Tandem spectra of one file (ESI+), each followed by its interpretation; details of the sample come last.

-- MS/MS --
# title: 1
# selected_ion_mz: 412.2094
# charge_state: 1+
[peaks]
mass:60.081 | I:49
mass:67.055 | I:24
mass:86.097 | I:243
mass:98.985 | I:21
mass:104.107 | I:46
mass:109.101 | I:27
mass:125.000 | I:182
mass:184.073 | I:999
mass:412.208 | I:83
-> A weak lead: LPC 9:1;O, C17H34NO8P, [M+H]+. RT 187 s.

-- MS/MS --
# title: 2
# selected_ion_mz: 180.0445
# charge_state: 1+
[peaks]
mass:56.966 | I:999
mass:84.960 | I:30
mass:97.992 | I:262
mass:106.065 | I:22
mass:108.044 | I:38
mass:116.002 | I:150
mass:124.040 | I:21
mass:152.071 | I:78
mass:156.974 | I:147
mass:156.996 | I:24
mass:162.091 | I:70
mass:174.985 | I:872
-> Probably not a sample metabolite as such: calcium adduct ion, CaC6H10N3O+. RT 185 s.

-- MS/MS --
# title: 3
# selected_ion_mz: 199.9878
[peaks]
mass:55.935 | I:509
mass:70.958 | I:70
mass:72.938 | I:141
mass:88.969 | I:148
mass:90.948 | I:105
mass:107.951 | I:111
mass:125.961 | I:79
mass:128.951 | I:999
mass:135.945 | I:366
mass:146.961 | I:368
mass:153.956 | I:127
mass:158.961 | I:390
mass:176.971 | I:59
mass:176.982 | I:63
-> Reads as inorganic or metal-containing ion. RT 187 s.

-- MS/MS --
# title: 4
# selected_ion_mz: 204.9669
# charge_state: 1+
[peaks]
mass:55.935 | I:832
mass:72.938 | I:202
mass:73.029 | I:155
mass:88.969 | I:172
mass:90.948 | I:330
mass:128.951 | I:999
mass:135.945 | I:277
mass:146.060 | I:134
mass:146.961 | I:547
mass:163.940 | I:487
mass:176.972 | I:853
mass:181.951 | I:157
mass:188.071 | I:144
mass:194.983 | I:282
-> Reads as inorganic or metal-containing ion. RT 184 s.

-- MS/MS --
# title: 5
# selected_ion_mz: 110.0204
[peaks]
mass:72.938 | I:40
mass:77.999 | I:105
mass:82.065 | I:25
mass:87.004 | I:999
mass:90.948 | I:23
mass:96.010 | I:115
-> Probably not a sample metabolite as such: magnesium adduct ion, MgC2H4N3O+. This scan alone may not settle the call. RT 174 s.

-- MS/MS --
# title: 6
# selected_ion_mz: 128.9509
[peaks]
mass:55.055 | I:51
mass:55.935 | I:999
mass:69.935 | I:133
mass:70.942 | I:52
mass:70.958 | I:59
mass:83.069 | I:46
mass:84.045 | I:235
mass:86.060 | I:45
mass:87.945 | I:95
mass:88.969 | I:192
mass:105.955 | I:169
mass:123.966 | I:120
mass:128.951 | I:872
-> Reads as inorganic or metal-containing ion. RT 178 s.

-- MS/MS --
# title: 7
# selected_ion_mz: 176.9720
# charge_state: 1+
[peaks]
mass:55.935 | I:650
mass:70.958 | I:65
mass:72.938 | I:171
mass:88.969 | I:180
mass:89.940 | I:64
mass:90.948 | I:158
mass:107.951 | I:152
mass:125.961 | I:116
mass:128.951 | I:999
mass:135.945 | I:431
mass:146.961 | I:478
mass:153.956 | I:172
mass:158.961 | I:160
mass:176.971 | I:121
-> Reads as inorganic or metal-containing ion. RT 174 s.

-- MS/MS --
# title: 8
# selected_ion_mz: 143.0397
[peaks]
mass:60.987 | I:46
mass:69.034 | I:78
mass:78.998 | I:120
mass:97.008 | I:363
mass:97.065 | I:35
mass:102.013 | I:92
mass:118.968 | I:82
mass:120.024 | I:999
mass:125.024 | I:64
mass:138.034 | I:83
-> Low-mass fragments fit 69.034 C4H5O+. RT 170 s.

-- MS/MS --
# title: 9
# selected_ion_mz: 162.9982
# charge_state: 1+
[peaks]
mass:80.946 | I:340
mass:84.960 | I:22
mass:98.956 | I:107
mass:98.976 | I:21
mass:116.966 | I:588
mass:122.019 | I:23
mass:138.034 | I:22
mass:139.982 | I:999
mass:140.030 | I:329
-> Reads as inorganic or metal-containing ion. RT 172 s.

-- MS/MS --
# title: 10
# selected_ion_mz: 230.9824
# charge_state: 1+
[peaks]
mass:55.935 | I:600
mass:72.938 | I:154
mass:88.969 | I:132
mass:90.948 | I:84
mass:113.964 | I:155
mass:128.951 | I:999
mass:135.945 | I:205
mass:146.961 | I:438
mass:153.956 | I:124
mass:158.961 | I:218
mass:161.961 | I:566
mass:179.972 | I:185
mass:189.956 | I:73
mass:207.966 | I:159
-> Reads as inorganic or metal-containing ion. RT 181 s.

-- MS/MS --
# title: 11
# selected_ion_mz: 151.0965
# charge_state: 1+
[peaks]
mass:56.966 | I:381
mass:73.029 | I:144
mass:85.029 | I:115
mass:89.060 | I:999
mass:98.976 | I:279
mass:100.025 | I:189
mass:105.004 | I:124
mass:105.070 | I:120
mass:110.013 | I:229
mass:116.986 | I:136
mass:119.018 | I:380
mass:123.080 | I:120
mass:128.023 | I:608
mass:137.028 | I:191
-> Likely Triethylene glycol, OCCOCCOCCO (C6H14O4, [M+H]+). Much of the strong signal is not assigned to this ion. RT 184 s.

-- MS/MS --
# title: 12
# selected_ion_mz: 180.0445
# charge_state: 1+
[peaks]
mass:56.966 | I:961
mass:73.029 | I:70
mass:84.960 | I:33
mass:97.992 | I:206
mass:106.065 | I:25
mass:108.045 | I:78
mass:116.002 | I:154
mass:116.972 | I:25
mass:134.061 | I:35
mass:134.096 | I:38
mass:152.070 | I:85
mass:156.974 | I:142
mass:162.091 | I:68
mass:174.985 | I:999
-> Probably not a sample metabolite as such: calcium adduct ion, CaC6H10N3O+. RT 173 s.

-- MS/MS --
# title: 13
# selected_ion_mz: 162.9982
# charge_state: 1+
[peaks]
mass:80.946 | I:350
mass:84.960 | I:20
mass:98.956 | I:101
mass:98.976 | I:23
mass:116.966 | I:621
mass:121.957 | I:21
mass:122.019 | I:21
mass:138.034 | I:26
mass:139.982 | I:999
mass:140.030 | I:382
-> Reads as inorganic or metal-containing ion. RT 182 s.

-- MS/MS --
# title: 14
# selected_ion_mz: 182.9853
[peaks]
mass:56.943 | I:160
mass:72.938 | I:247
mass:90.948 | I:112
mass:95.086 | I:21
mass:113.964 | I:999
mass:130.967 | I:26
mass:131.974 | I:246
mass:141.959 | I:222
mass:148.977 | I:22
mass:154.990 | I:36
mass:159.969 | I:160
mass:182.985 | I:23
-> Reads as inorganic or metal-containing ion. RT 172 s.

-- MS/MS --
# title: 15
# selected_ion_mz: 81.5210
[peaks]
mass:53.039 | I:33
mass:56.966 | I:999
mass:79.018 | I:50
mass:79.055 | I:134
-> Unassigned. RT 171 s.

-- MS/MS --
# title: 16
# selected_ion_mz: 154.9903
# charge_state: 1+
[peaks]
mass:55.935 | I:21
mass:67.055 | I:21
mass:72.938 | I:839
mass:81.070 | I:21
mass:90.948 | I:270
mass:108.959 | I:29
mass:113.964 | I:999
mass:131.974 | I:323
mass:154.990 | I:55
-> Reads as inorganic or metal-containing ion. RT 174 s.

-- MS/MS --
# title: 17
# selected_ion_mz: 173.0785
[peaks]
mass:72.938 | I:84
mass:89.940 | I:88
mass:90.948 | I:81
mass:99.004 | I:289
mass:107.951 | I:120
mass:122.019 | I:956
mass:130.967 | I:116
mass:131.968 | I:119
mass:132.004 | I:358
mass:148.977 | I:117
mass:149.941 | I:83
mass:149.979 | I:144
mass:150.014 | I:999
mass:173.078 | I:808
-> The ion is C6H14NaO4+. This ion alone may not settle the call. Much of the strong signal is not assigned to this ion. RT 175 s.

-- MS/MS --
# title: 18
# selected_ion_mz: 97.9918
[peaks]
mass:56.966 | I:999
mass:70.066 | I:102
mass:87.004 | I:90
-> Reads as inorganic or metal-containing ion. This scan alone may not settle the call. RT 177 s.

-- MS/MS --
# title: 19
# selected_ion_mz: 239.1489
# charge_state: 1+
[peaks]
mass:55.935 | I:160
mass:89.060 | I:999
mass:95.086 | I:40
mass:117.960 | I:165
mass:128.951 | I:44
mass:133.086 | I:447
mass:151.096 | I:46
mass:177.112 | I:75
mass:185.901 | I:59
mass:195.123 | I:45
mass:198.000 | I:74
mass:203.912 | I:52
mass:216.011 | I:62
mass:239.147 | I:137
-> Likely pentaethylene glycol, OCCOCCOCCOCCOCCO (C10H22O6, [M+H]+). Class: Organooxygen compounds. RT 180 s.
Possible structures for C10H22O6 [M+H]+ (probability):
0.81 pentaethylene glycol, OCCOCCOCCOCCOCCO
0.19 not listed

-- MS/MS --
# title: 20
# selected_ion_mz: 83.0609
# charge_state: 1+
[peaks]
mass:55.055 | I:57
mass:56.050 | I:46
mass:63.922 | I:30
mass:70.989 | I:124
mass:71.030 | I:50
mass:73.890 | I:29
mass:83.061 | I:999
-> Losses from the precursor: HCN to 56.050. Low-mass fragments fit 56.050 C3H6N+, 55.055 C4H7+. RT 174 s.

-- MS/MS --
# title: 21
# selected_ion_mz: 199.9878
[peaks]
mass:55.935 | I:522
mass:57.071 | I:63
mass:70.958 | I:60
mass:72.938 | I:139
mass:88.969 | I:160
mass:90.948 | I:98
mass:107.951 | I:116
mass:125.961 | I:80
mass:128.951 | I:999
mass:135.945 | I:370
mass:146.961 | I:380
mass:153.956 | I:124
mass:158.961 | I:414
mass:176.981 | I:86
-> Reads as inorganic or metal-containing ion. RT 176 s.

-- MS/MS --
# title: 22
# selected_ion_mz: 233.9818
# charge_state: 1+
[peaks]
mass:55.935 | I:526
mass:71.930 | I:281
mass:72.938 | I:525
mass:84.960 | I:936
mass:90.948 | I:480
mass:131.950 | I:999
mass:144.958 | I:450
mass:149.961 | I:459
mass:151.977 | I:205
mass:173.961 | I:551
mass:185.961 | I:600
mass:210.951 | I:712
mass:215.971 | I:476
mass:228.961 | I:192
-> Reads as inorganic or metal-containing ion. RT 175 s.

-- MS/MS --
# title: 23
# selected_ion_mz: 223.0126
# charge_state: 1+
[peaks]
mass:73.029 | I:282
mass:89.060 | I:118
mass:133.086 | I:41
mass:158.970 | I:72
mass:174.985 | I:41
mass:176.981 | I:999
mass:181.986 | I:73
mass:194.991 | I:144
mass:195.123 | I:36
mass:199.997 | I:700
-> Low-mass fragments fit 73.029 C3H5O2+. RT 170 s.

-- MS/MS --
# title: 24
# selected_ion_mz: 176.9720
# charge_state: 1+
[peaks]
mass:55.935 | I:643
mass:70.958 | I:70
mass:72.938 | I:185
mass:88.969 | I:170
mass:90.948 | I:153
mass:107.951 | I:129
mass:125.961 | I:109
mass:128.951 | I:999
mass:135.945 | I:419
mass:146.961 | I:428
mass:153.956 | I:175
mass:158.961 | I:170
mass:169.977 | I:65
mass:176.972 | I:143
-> Reads as inorganic or metal-containing ion. RT 185 s.

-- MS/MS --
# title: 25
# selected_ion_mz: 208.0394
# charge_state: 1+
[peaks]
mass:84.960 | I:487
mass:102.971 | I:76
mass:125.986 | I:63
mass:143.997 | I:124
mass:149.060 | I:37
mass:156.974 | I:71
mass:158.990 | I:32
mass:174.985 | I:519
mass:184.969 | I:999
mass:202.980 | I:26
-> Reads as inorganic or metal-containing ion. RT 177 s.

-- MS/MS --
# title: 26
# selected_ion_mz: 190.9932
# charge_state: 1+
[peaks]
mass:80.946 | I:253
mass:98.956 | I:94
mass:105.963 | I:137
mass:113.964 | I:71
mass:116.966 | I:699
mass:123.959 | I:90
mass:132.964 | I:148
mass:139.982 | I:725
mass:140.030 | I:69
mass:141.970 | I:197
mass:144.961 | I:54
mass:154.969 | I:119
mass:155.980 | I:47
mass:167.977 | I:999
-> Reads as inorganic or metal-containing ion. RT 174 s.

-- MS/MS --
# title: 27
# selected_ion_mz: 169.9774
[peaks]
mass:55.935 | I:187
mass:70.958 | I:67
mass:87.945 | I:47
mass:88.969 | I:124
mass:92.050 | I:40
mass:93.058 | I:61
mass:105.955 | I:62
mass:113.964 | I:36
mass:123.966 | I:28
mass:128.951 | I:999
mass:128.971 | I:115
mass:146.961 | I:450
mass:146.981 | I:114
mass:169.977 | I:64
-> Reads as inorganic or metal-containing ion. RT 183 s.

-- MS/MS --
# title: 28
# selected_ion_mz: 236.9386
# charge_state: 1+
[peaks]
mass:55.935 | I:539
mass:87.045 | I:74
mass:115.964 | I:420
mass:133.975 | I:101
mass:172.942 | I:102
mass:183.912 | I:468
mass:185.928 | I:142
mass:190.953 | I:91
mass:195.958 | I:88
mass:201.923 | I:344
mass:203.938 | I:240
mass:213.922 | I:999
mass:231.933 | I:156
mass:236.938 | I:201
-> Reads as inorganic or metal-containing ion. RT 182 s.

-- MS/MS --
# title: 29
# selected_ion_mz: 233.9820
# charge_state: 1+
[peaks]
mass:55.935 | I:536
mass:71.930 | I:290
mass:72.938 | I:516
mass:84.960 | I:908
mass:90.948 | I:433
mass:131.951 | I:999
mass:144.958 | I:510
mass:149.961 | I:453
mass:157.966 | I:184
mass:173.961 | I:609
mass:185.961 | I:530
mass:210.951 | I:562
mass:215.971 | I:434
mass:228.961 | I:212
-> Reads as inorganic or metal-containing ion. RT 186 s.

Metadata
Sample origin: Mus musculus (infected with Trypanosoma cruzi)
Mass spectrometer: Q Exactive
Study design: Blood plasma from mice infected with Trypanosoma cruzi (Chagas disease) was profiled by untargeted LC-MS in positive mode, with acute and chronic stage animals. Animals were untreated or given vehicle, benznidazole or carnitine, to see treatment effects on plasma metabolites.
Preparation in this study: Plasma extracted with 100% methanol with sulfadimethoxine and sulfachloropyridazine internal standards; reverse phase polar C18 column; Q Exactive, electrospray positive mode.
Sample: latitude and longitude as deposited: 35.19 N, 97.44 W; method: polar C18, positive mode, Q Exactive; extract: methanol (100%); treatment: untreated; health: acute Chagas disease; material: blood plasma
Study: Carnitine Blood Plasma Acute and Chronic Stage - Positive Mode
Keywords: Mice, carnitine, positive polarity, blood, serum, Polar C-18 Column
